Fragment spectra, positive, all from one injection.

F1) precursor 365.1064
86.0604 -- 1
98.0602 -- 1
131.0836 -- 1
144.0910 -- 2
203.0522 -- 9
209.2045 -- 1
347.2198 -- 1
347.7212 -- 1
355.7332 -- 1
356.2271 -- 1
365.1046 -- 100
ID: Low-mass fragments fit 98.0602 C5H8NO+, 86.0604 C4H8NO+. CE 30.

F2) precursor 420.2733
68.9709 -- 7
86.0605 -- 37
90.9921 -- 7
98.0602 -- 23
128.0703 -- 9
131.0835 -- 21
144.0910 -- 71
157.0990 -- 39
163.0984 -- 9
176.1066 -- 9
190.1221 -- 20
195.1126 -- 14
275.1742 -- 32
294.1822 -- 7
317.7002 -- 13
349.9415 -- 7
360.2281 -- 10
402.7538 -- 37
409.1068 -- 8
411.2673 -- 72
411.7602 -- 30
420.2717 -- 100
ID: Low-mass fragments fit 163.0984 C8H11N4+, 98.0602 C5H8NO+, 86.0605 C4H8NO+. CE 30.

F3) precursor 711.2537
367.1203 -- 100 C22H15N4O2+
ID: Tentative composition C38H36N6NaO7+. (p = 0.51). CE 30.

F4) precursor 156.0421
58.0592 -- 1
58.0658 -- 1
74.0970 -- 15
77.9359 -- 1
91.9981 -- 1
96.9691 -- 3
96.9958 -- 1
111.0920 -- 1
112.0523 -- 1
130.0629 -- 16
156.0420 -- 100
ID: Neutral losses: C3H9N to 96.9691. CE 30.

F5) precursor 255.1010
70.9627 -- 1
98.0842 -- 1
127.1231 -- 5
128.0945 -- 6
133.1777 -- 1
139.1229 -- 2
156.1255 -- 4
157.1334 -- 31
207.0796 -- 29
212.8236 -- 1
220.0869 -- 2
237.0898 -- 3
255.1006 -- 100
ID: Neutral losses: H2O to 237.0898. Low-mass fragments fit 139.1229 C8H15N2+, 127.1231 C7H15N2+. CE 30.

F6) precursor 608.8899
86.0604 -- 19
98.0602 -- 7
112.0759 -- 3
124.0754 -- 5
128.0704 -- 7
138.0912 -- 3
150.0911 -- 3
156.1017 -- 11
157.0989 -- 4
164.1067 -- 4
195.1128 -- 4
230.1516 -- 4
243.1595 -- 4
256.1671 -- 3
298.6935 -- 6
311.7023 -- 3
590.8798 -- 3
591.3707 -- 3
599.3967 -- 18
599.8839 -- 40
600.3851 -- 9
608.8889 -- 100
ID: Low-mass fragments fit 112.0759 C6H10NO+, 98.0602 C5H8NO+, 86.0604 C4H8NO+. CE 30.

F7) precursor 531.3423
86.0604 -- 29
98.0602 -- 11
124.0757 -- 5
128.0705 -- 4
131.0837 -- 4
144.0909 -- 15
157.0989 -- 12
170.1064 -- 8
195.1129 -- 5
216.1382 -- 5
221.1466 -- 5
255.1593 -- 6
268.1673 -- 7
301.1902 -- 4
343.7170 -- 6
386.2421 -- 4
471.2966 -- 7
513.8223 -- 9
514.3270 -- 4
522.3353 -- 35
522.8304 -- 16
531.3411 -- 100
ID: Low-mass fragments fit 128.0705 C6H10NO2+, 124.0757 C7H10NO+, 98.0602 C5H8NO+, 86.0604 C4H8NO+. CE 30.

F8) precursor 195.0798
70.0657 -- 1 C4H8N+
86.0844 -- 1
87.0922 -- 10 C4H11N2+ (*N1CCNCC1)
89.0602 -- 5 C4H9O2+
99.0920 -- 5 C5H11N2+ (*CN1CCNCC1)
113.1074 -- 2 C6H13N2+ (*CCN1CCNCC1)
133.0858 -- 2 C6H13O3+ loss of H2N2S
136.0473 -- 1
152.0375 -- 10 C4H10NO3S+ loss of C2H5N
163.0753 -- 4
177.0909 -- 1
195.0796 -- 100 C6H15N2O3S+ precursor
ID: [M+H]+ of C6H14N2O3S, probably 2-piperazin-1-ylethanesulfonic acid, O=S(=O)(O)CCN1CCNCC1. Likely class: Diazinanes. (p = 0.71). CE 30.
Chance of each structure for C6H14N2O3S [M+H]+: 2-piperazin-1-ylethanesulfonic acid, O=S(=O)(O)CCN1CCNCC1, p=0.71; none of these, p=0.29

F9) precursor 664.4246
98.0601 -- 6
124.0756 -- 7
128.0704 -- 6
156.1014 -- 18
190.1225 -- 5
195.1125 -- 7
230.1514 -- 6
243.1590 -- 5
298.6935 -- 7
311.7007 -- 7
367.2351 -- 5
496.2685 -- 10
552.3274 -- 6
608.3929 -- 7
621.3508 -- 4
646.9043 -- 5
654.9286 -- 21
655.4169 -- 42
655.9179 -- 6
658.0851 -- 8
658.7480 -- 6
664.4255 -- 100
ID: Low-mass fragments fit 124.0756 C7H10NO+, 98.0601 C5H8NO+. CE 30.

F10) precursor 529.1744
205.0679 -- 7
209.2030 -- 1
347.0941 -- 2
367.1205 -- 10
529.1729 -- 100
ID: C18H34NaO16+; most likely C18H34O16 as [M+Na]+. No structure assigned. CE 30.

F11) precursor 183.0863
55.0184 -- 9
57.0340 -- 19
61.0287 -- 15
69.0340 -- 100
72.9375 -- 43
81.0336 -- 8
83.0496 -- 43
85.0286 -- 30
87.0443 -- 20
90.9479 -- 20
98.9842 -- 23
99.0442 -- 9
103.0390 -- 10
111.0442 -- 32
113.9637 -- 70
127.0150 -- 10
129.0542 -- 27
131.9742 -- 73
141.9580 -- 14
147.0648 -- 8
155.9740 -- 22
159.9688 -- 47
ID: Likely Mannitol, OCC(O)C(O)C(O)C(O)CO or a close isomer (C6H14O6, [M+H]+). CE 30.

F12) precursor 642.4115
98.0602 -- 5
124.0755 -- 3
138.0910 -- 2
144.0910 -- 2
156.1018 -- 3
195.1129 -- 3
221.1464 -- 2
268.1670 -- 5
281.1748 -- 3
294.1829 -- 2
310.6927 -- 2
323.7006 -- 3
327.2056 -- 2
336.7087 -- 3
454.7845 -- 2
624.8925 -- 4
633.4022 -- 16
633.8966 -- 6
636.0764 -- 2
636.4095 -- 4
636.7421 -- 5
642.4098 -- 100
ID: Low-mass fragments fit 124.0755 C7H10NO+, 98.0602 C5H8NO+. CE 30.

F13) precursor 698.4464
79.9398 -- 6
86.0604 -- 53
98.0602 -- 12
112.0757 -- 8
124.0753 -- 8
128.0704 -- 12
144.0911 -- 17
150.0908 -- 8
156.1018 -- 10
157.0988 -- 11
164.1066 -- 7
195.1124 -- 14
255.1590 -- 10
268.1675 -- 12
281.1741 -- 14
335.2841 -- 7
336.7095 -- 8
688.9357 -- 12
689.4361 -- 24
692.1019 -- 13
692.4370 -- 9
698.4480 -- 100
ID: Low-mass fragments fit 112.0757 C6H10NO+, 98.0602 C5H8NO+, 86.0604 C4H8NO+. CE 30.

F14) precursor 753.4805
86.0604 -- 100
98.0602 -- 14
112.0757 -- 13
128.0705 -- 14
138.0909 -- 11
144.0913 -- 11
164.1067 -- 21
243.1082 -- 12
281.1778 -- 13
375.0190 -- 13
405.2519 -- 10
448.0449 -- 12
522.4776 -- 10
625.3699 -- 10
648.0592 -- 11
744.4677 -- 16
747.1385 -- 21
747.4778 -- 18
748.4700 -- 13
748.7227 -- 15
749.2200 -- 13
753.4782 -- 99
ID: Low-mass fragments fit 128.0705 C6H10NO2+, 112.0757 C6H10NO+, 98.0602 C5H8NO+, 86.0604 C4H8NO+. CE 30.

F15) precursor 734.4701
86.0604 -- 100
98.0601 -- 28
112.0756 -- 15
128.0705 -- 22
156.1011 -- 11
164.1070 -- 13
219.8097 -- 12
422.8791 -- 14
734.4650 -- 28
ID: Candidate ion formulas, none certain: C37H68NO13+ (score 0.12, explains 72%). Low-mass fragments fit 164.1070 C10H14NO+, 128.0705 C6H10NO2+, 112.0756 C6H10NO+, 98.0601 C5H8NO+, 86.0604 C4H8NO+. CE 30.

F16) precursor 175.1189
60.0562 -- 59
70.0656 -- 100 C4H8N+
72.0813 -- 5 C4H10N+
86.0064 -- 5
88.0219 -- 53
112.0869 -- 6 C5H10N3+ loss of CH5NO2
116.0706 -- 53 C5H10NO2+ loss of CH5N3
130.0320 -- 45
130.0973 -- 21 C5H12N3O+ loss of CH3NO
158.0921 -- 18 C6H12N3O2+ loss of NH3
175.1186 -- 69 C6H15N4O2+ precursor
ID: Tentatively Arginine, NC(N)=NCCCC(N)C(=O)O (C6H14N4O2, [M+H]+). Likely class: Carboxylic acids and derivatives. (p = 0.70). CE 30.
Chance of each structure for C6H14N4O2 [M+H]+: Arginine, NC(N)=NCCCC(N)C(=O)O, p=0.70; none of these, p=0.30
